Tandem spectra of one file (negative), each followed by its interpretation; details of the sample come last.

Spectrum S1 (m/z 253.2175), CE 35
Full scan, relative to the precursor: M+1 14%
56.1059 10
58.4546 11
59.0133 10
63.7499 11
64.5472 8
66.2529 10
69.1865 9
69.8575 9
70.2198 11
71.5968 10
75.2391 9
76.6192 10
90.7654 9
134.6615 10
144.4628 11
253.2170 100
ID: Ion formula probably C16H29O2-. This scan alone may not settle the call. It comes off at 15.7 min.

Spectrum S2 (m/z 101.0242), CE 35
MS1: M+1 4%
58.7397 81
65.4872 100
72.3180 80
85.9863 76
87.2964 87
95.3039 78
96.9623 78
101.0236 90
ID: Composition C4H5O3-; not identified further. This scan alone may not settle the call. Some main peaks are unassigned, so the spectrum may be mixed. It comes off at 15.8 min.

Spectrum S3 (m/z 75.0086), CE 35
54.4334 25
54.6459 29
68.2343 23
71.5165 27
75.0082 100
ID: Composition C2H3O3-; not identified further. This scan alone may not settle the call. It comes off at 15.7 min.

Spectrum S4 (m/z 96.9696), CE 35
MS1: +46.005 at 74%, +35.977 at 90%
60.9927 100 CHO3-
62.6283 9
62.8499 8
78.9587 67 CClO2-
79.3191 8
92.8928 9
ID: CH2ClO3-; most likely CH3ClO3 as [M-H]-. No structure assigned. This scan alone may not settle the call. It comes off at 15.8 min.
Candidates, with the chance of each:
  chloromethanetriol, OC(O)(O)Cl as [M-H]-: 0.23
  Carbonic acid, O=C(O)O as [M+Cl]-: 0.06
  something else: 0.71

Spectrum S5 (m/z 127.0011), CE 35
54.9572 21
59.0135 100 C2H3O2-
102.0725 21
108.9693 23
ID: C3H4NaO4-; most likely C3H6O4 as [M+Na-2H]-. No structure assigned. This ion alone may not settle the call. It comes off at 15.7 min.

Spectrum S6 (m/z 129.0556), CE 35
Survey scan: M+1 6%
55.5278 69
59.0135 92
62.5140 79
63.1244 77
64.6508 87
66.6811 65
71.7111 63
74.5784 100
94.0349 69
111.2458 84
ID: Composition C6H9O3-; not identified further. This scan alone may not settle the call. Some main peaks are unassigned, so the spectrum may be mixed. It comes off at 15.7 min.

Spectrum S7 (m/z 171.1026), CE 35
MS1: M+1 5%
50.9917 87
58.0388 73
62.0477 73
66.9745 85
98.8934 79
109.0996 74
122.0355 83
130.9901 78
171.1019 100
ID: Ion formula probably C9H15O3-. This scan alone may not settle the call. Some main peaks are unassigned, so the spectrum may be mixed. It comes off at 15.8 min.

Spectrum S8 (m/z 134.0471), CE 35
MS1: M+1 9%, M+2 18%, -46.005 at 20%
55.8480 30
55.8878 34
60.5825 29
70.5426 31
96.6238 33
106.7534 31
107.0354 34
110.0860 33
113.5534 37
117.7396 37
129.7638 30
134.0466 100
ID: Composition C5H4N5-; not identified further. This scan alone may not settle the call. Some main peaks are unassigned, so the spectrum may be mixed. It comes off at 15.8 min.

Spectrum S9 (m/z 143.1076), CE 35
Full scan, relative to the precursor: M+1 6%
59.0135 100 C2H3O2-
80.9163 4
83.8805 3
108.1391 3
143.1074 23 C8H15O2- precursor
ID: C8H15O2-; most likely C8H16O2 as [M-H]-. No structure assigned. It comes off at 15.7 min.
Candidates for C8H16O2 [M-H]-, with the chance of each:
  Hexyl acetate, CCCCCCOC(C)=O: 0.25
  something else: 0.75

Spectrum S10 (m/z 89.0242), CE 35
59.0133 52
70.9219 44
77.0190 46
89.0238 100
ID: Composition C3H5O3-; not identified further. Possibly formed in the source. It comes off at 15.8 min.

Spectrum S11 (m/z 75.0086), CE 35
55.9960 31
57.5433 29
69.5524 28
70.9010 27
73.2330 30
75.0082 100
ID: Composition C2H3O3-; not identified further. This scan alone may not settle the call. Some main peaks are unassigned, so the spectrum may be mixed. It comes off at 15.8 min.

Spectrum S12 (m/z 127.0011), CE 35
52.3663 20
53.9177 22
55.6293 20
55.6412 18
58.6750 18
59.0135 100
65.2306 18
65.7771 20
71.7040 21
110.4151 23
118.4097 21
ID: Ion formula probably C3H4NaO4-. This ion alone may not settle the call. Some main peaks are unassigned, so the spectrum may be mixed. It comes off at 15.8 min.

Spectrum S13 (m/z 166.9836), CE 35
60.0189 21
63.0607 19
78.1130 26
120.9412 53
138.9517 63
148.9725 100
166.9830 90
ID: Reads as inorganic or metal-containing ion. This scan alone may not settle the call. It comes off at 15.8 min.

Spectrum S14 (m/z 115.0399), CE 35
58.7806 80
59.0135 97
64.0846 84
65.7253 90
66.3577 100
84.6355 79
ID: Composition C5H7O3-; not identified further. This scan alone may not settle the call. Some main peaks are unassigned, so the spectrum may be mixed. The spectrum may be mixed. It comes off at 15.7 min.

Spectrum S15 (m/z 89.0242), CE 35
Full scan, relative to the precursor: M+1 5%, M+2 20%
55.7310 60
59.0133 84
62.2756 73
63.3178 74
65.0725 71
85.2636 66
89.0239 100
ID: Composition C3H5O3-; not identified further. Possibly formed in the source. Some main peaks are unassigned, so the spectrum may be mixed. It comes off at 15.7 min.

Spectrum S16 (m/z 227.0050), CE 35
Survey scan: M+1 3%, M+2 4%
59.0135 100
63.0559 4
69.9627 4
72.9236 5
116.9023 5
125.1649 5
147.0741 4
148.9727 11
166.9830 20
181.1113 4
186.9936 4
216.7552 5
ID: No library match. No confident formula. Precursor loses C2H4O2 to 166.9830. It comes off at 15.8 min.

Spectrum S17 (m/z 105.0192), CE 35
59.0135 100 C2H3O2-
ID: Composition C3H5O4-; not identified further. This scan alone may not settle the call. It comes off at 15.7 min.

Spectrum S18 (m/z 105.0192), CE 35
59.0135 100 C2H3O2-
ID: Composition C3H5O4-; not identified further. This scan alone may not settle the call. It comes off at 15.8 min.

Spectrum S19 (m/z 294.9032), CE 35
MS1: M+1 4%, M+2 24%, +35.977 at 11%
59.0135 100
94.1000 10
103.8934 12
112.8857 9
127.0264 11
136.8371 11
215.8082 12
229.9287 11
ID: Likely salt cluster ion: C4H6O8ClK2-. This scan alone may not settle the call. It comes off at 15.7 min.

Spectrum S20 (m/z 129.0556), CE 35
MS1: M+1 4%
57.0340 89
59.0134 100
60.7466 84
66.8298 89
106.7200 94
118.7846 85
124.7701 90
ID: Composition C6H9O3-; not identified further. Some main peaks are unassigned, so the spectrum may be mixed. It comes off at 15.8 min.

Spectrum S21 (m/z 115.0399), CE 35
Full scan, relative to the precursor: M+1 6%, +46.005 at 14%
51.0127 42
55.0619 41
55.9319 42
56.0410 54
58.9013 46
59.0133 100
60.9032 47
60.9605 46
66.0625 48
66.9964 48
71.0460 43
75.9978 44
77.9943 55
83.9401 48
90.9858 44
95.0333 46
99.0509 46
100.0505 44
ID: Composition C5H7O3-; not identified further. This scan alone may not settle the call. Some main peaks are unassigned, so the spectrum may be mixed. It comes off at 15.8 min.

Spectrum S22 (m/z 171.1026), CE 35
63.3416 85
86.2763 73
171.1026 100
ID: Ion formula probably C9H15O3-. This scan alone may not settle the call. Some main peaks are unassigned, so the spectrum may be mixed. It comes off at 15.7 min.

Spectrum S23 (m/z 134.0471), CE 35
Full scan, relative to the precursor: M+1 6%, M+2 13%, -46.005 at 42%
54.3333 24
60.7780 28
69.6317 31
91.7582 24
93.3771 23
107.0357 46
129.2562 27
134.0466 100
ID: Composition C5H4N5-; not identified further. This scan alone may not settle the call. Some main peaks are unassigned, so the spectrum may be mixed. It comes off at 15.7 min.

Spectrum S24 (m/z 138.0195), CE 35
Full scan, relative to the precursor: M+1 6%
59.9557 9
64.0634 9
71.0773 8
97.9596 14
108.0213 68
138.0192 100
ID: C6H4NO3-; most likely C6H5NO3 as [M-H]-. No structure assigned. It comes off at 15.7 min.

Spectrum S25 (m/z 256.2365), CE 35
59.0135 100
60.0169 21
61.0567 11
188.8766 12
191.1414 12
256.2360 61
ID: C16H31O2-; most likely C16H32O2 as [M-H]-. No structure assigned. The selected precursor is its M+1 isotope peak. It comes off at 15.7 min.

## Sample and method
Species: Vibrio cholerae
Instrument: Thermo Fusion Orbitrap
Strain: N16961 background
Method: hilic neg
Material: bacterial cells
Project: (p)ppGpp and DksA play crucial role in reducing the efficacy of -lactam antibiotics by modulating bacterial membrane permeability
